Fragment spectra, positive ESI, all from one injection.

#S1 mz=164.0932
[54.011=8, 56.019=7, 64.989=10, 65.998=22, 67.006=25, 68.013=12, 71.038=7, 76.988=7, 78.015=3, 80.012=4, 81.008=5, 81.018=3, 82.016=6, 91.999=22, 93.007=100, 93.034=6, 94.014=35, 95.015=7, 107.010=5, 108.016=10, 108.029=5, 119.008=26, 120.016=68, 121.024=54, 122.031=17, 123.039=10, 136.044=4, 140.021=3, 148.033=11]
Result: The ion is C7H10N5+. A better scan would help confirm this. Some main peaks are unassigned, so the spectrum may be mixed. tR 0.9 min.

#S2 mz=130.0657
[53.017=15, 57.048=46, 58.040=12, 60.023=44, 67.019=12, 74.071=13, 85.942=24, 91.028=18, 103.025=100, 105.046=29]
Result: Ion formula probably C9H8N+. A better scan would help confirm this. tR 1.0 min.

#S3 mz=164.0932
[51.021=27 C4H3+, 54.020=5, 65.013=4 C3HN2+ (loss of C4H9N3), 66.022=16, 67.030=18 C3H3N2+ (loss of C4H7N3), 67.057=13, 68.037=13, 68.048=5 C4H6N+ (loss of C3H4N4), 71.058=33, 77.039=12, 78.035=4 C5H4N+ (loss of C2H6N4), 80.036=12, 81.033=3, 81.057=6, 88.031=6, 92.026=27, 93.034=100, 94.041=31 C4H4N3+ (loss of C3H6N2), 95.064=8, 96.057=12, 97.060=5, 105.032=9, 106.041=14 C5H4N3+ (loss of C2H6N2), 108.043=19, 112.024=8, 119.038=56, 120.043=65, 121.052=75 C5H5N4+ (loss of C2H5N), 122.044=14, 122.057=7, 132.064=8, 148.064=10, 151.030=10, 162.075=8]
Result: C7H9N5, seen as [M+H]+; assigned to 6-dimethylaminopurine, CN(C)c1ncnc2nc[nH]c12. Estimated probability 0.91. tR 0.9 min.
Ranked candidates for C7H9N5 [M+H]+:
- 6-dimethylaminopurine, CN(C)c1ncnc2nc[nH]c12: 91%
- other: 9%

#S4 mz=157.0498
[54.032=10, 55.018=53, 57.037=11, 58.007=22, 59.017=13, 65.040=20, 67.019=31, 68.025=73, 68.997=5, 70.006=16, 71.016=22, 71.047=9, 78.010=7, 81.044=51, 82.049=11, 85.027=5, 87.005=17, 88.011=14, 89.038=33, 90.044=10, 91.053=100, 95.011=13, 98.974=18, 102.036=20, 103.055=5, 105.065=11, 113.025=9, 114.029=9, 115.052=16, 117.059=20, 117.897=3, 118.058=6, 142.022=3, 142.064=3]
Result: The ion is C7H9O4+. A better scan would help confirm this. tR 1.0 min.

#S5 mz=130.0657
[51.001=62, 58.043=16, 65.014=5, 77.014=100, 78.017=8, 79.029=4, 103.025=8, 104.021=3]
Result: Ion formula probably C9H8N+. A better scan would help confirm this. Some main peaks are unassigned, so the spectrum may be mixed. tR 1.0 min.

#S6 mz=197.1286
[54.994=3, 55.030=17 C2H3N2+, 70.039=100, 71.044=7, 72.055=16, 90.004=4, 98.031=4, 124.084=4]
Result: The ion is C10H17N2O2+. A better scan would help confirm this. Estimated probability 0.98. tR 0.9 min.

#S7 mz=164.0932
[55.957=3, 66.023=1, 68.053=2, 69.069=1, 77.033=1, 81.047=1, 93.032=2, 94.038=4 C4H4N3+ (loss of C3H6N2), 94.062=1, 96.041=1, 115.055=2, 119.062=1, 120.044=12, 121.052=19 C5H5N4+ (loss of C2H5N), 122.056=1, 123.090=1, 135.067=1, 136.105=1, 137.082=1 C6H9N4+ (loss of HCN), 137.102=1, 139.031=1, 147.095=1, 148.066=3, 149.069=13, 150.075=1, 162.079=2, 164.093=100 C7H10N5+ (precursor)]
Result: [M+H]+ of C7H9N5; best candidate, uncertain: 6-dimethylaminopurine, CN(C)c1ncnc2nc[nH]c12. Class: Imidazopyrimidines. Estimated probability 0.58. tR 0.9 min.
Ranked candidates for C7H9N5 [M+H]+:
- 6-dimethylaminopurine, CN(C)c1ncnc2nc[nH]c12: 58%
- other: 42%

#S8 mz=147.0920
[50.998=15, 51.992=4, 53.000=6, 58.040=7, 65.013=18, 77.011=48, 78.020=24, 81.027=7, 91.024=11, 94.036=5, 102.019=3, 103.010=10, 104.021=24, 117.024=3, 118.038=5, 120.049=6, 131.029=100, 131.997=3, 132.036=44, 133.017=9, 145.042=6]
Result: The ion is C9H11N2+. A better scan would help confirm this. Some main peaks are unassigned, so the spectrum may be mixed. tR 0.9 min.

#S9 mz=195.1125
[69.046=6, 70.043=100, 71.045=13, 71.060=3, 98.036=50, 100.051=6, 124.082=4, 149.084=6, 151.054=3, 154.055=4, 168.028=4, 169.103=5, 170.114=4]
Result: Ion formula probably C10H15N2O2+. A better scan would help confirm this. Some main peaks are unassigned, so the spectrum may be mixed. tR 0.9 min.

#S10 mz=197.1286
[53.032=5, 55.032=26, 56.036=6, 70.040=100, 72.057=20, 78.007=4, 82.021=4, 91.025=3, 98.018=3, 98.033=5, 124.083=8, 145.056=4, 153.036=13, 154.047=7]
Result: The ion is C10H17N2O2+. A better scan would help confirm this. Estimated probability 0.98. tR 1.0 min.

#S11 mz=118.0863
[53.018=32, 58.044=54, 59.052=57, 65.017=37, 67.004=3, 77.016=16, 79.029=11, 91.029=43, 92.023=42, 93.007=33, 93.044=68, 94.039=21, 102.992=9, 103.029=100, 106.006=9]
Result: Ion formula probably C5H12NO2+. A better scan would help confirm this. tR 0.9 min.

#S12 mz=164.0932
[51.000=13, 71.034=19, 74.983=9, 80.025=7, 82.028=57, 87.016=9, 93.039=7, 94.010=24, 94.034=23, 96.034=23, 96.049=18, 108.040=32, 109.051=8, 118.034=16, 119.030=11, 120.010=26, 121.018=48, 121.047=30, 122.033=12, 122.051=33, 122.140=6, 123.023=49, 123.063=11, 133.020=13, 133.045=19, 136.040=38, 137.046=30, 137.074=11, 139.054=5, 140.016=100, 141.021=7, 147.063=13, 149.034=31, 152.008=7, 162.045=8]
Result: The ion is C7H10N5+. A better scan would help confirm this. Some main peaks are unassigned, so the spectrum may be mixed. tR 0.9 min.

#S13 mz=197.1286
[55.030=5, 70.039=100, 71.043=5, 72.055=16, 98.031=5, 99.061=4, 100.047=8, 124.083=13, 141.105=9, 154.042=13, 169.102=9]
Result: The ion is C10H17N2O2+. Some main peaks are unassigned, so the spectrum may be mixed. tR 0.9 min.

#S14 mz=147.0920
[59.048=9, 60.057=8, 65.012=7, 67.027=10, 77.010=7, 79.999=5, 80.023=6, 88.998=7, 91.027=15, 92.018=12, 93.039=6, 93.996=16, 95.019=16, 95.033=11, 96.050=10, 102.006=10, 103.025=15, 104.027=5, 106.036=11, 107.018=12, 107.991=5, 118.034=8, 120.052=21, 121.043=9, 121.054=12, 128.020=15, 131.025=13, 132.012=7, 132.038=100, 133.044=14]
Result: Ion formula probably C9H11N2+. A better scan would help confirm this. tR 0.9 min.

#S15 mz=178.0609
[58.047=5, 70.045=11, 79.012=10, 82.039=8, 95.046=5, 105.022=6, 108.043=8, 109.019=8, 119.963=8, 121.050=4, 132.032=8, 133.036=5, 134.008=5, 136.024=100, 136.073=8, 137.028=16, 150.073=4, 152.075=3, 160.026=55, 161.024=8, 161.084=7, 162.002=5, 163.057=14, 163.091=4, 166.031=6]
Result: Ion formula probably C8H8N3O2+. A better scan would help confirm this. tR 0.8 min.

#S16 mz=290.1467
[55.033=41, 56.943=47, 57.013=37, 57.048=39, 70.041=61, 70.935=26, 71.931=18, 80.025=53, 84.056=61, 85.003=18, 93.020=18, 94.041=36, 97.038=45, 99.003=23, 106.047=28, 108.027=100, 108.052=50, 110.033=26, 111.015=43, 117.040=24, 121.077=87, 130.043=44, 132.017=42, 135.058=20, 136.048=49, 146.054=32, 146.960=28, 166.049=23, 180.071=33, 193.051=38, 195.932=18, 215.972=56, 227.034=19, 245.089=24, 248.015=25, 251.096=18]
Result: Precursor loses C2H7N to 245.089. By mass alone: 110.033 C4H4N3O+. Formula: undetermined. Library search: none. tR 0.8 min.

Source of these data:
Sample origin: Antarctic bacteria
Mass spectrometer: Agilent QTOF
Preparation in this study: In situ ethyl acetate extraction of 7-day cultures at 15 °C, dried, resuspended in methanol; 1 µL on Zorbax C8 RRHD column, water/acetonitrile gradient, Agilent QTOF MS/MS at 20 eV.
Treatment: sodium nitroprusside (SNP)
Medium: YES
Data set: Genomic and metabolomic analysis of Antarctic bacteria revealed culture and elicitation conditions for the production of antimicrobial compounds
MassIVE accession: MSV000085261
